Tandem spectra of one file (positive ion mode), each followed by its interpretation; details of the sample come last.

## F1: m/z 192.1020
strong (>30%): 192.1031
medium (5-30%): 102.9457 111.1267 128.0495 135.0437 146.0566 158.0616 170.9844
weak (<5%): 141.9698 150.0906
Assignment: The ion is C11H14NO2+. Retention time: 2.3 min.

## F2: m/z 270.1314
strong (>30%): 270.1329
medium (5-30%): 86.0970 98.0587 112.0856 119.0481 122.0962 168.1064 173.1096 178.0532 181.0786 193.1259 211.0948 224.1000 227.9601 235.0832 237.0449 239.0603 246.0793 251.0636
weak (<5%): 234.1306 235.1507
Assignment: The ion is C11H21NNaO5+. Another ion of the same compound would help confirm this. Retention time: 2.5 min.

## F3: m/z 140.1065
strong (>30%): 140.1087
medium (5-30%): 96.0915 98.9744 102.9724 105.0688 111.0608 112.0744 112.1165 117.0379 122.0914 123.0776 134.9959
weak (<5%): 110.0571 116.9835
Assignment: Mass differences fit C2H4 to 112.0744, H2O + NH3 to 105.0688. Retention time: 2.6 min.

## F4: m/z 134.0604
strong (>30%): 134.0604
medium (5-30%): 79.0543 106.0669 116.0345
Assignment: Best ion formula, uncertain: C8H8NO+. Retention time: 2.4 min.
